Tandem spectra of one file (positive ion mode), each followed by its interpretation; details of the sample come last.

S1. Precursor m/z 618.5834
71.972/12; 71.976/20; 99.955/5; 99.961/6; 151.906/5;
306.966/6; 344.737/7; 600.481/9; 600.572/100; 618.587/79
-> Ion formula probably C40H76NO3+. RT = 1160 s.
Peaks:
- 600.572 C40H74NO2+ loss of H2O
- 618.587 C40H76NO3+ (precursor)

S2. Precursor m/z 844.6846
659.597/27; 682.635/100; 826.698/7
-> Ion C48H94NO10+, likely [M+H]+ of C48H93NO10; structure open. RT = 1163 s.
Peaks:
- 682.635 C42H84NO5+

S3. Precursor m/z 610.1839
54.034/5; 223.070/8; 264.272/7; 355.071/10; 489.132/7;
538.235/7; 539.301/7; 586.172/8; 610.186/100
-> Reads as siloxane background ion. This scan alone may not settle the call. RT = 1161 s

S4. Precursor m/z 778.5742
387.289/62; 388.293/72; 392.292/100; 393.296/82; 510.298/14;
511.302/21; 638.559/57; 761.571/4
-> Ion formula probably C45H81NO7P+. Class: Glycerophospholipids. RT = 1149 s.
Peaks:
- 387.289 C25H39O3+
- 510.298 C27H45NO6P+
- 638.559 C39H77NO3P+

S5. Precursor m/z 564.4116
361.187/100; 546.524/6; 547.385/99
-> Ion formula probably C30H62NO4S2+. Another ion of the same compound would help confirm this. RT = 1144 s

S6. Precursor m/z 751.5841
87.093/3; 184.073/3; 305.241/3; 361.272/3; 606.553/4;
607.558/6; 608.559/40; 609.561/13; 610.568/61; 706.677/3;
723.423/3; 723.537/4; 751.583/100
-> Precursor loses C2H8NO4P to 610.568. Low-mass fragments fit 87.093 C4H11N2+. RT = 1148 s

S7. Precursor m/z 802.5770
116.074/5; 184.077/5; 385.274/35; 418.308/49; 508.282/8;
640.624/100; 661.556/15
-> Ion formula probably C47H81NO7P+. RT = 1121 s

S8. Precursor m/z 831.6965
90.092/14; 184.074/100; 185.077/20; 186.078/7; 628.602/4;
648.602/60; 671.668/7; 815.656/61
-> Tentatively the lipid SM 42:0;O4 (C47H97N2O8P, [M+H-H2O]+). RT = 1158 s.
Peaks:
- 90.092 C4H12NO+
- 184.074 C5H15NO4P+
- 648.602 C38H83NO4P+

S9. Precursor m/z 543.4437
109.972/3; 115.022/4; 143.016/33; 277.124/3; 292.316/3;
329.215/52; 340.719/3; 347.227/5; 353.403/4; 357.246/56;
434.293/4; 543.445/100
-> Tentatively dodecyl 3-(3-oxo-3-tetradecoxypropyl)sulfanylpropanoate, CCCCCCCCCCCCCCOC(=O)CCSCCC(=O)OCCCCCCCCCCCC or a related isomer (C32H62O4S, [M+H]+). RT = 1163 s.
Chance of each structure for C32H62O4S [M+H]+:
- dodecyl 3-(3-oxo-3-tetradecoxypropyl)sulfanylpropanoate, CCCCCCCCCCCCCCOC(=O)CCSCCC(=O)OCCCCCCCCCCCC (0.65)
- other (0.35)
Peaks:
- 115.022 C5H7OS+
- 143.016 C6H7O2S+
- 329.215 C18H33O3S+
- 347.227 C18H35O4S+
- 357.246 C20H37O3S+
- 543.445 C32H63O4S+ (precursor)

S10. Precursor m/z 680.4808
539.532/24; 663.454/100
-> Tentatively Tris(2,4-di-tert-butylphenyl)phosphate, CC(C)(C)c1ccc(OP(=O)(Oc2ccc(C(C)(C)C)cc2C(C)(C)C)Oc2ccc(C(C)(C)C)cc2C(C)(C)C)c(C(C)(C)C)c1 (C42H63O4P, [M+NH4]+). This scan alone may not settle the call. RT = 1130 s.
Chance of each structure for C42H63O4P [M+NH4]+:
- Tris(2,4-di-tert-butylphenyl)phosphate, CC(C)(C)c1ccc(OP(=O)(Oc2ccc(C(C)(C)C)cc2C(C)(C)C)Oc2ccc(C(C)(C)C)cc2C(C)(C)C)c(C(C)(C)C)c1 (0.69)
- other (0.31)
Peaks:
- 663.454 C42H64O4P+ loss of NH3

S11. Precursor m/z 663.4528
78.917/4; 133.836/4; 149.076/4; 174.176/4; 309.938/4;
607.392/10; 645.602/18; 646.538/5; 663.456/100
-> The ion is C42H64O4P+. This scan alone may not settle the call. RT = 1142 s

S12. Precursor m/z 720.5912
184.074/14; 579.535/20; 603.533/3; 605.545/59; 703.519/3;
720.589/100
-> Probably PC O-32:0, C40H82NO7P, as [M+H]+. This scan alone may not settle the call. RT = 1159 s.
Peaks:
- 184.074 C5H15NO4P+
- 579.535 C37H71O4+
- 720.589 C40H83NO7P+ (precursor)

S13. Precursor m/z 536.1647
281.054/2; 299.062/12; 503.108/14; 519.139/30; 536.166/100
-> Reads as siloxane background ion. This scan alone may not settle the call. RT = 1131 s

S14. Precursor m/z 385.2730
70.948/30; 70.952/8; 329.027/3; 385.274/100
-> The ion is C25H37O3+. This scan alone may not settle the call. RT = 1164 s

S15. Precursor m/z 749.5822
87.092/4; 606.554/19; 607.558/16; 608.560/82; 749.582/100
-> Precursor loses C2H8NO4P to 608.560. Low-mass fragments fit 87.092 C4H11N2+. Tentative formulas, best first: C40H82N2O8P+, score 0.27. RT = 1144 s

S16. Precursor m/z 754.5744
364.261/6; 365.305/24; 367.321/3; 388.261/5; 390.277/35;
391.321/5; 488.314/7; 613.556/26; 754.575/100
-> Tentatively the lipid PE O-38:4 (C43H80NO7P, [M+H]+). RT = 1145 s.
Peaks:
- 365.305 C23H41O3+
- 367.321 C23H43O3+
- 391.321 C25H43O3+
- 488.314 C25H47NO6P+
- 613.556 C41H73O3+
- 754.575 C43H81NO7P+ (precursor)

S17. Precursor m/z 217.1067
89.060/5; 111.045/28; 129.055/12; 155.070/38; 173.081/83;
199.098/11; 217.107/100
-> Tentatively Lactone G (AA-DEG), O=C1CCCCC(=O)OCCOCCO1 (C10H16O5, [M+H]+). This scan alone may not settle the call. RT = 1146 s.
Chance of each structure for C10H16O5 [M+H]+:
- Lactone G (AA-DEG), O=C1CCCCC(=O)OCCOCCO1 (0.58)
- other (0.42)
Peaks:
- 89.060 C4H9O2+
- 111.045 C6H7O2+
- 129.055 C6H9O3+ loss of C4H8O2
- 155.070 C8H11O3+ loss of C2H6O2
- 173.081 C8H13O4+ loss of C2H4O
- 199.098 C10H15O4+ loss of H2O
- 217.107 C10H17O5+ (precursor)

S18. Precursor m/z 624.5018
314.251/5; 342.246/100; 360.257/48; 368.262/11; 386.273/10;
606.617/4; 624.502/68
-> Tentative formulas, best first: C40H66NO4+, score 0.27; C37H70NO4S+, score 0.12. RT = 1129 s

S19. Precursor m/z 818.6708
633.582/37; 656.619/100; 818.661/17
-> Ion C46H92NO10+, likely [M+H]+ of C46H91NO10; structure open. RT = 1163 s.
Peaks:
- 656.619 C40H82NO5+

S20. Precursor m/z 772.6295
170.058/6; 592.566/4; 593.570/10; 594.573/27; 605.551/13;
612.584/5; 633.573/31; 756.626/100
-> Ion formula probably C44H86NO9+. Much of the strong signal is not assigned to this ion. RT = 1144 s

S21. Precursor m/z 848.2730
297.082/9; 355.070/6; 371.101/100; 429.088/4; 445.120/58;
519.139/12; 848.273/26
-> Reads as siloxane background ion. This scan alone may not settle the call. RT = 1124 s

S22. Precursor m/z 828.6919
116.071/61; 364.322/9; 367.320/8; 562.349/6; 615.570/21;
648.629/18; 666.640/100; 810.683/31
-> Ion C48H94NO9+, likely [M+H]+ of C48H93NO9; structure open. RT = 1126 s.
Chance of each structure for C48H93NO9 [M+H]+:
- CCCCCCCCCCCCCC=CC(O)C(COC1OC(CO)C(O)C(O)C1O)NC(=O)OCCCCCCCCCCCCCCCCCCCCCCC (0.12)
- other (0.88)
Peaks:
- 116.071 C5H10NO2+
- 364.322 C23H42NO2+
- 367.320 C23H43O3+
- 648.629 C42H82NO3+
- 666.640 C42H84NO4+
- 810.683 C48H92NO8+ loss of H2O

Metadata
Organism or sample type: Mus musculus
Acquired on: Q Exactive
Study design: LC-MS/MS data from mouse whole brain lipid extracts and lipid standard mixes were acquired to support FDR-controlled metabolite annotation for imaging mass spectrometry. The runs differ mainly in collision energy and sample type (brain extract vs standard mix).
Material: whole brain
Extract: chloroform lipid extract, 3x diluted
Genotype: wild type
Title: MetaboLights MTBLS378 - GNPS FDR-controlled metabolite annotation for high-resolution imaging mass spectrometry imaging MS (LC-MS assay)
Keywords: GNPS Metabolomics MetaboLights
Accession: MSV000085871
